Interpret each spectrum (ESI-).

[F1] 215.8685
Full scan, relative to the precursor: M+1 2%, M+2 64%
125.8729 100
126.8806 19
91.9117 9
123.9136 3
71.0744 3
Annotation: Likely inorganic or metal-containing ion. Estimated probability 0.80. RT = 108 s CE 35.

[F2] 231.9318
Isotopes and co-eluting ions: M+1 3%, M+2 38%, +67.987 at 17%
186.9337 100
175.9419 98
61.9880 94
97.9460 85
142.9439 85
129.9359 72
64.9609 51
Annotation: Likely inorganic or metal-containing ion. Estimated probability 0.80. RT = 108 s CE 35.

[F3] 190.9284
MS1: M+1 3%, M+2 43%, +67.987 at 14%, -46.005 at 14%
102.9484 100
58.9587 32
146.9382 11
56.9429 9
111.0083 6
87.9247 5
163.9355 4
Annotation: Likely inorganic or metal-containing ion. Estimated probability 0.80. RT = 109 s CE 35.

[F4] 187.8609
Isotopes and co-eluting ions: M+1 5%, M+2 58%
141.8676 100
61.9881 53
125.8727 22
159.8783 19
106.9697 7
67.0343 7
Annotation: Likely inorganic or metal-containing ion. This scan alone may not settle the call. Estimated probability 0.78. RT = 109 s CE 35.

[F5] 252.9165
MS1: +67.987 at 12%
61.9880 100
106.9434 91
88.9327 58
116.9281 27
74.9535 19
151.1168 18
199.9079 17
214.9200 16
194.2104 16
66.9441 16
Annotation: Likely inorganic or metal-containing ion. Estimated probability 0.80. RT = 109 s CE 35.

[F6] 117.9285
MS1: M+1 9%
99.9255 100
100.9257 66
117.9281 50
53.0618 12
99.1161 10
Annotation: Likely inorganic or metal-containing ion. This scan alone may not settle the call. Estimated probability 0.78. RT = 109 s CE 35.

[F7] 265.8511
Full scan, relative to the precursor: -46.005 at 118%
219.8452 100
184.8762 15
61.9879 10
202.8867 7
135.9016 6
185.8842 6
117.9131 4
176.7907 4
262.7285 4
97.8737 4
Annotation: Likely inorganic or metal-containing ion. Estimated probability 0.80. RT = 109 s CE 35.

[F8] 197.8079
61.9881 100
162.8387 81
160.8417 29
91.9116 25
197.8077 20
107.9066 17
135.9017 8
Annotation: Likely inorganic or metal-containing ion. This scan alone may not settle the call. Estimated probability 0.70. RT = 109 s CE 35.

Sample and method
Sample origin: Vibrio cholerae
Acquired on: Thermo Fusion Orbitrap
Run details: method: rp neg; strain: N16961 background; material: bacterial cells; factor: mutanat; sample source: Bacterial origin
Project: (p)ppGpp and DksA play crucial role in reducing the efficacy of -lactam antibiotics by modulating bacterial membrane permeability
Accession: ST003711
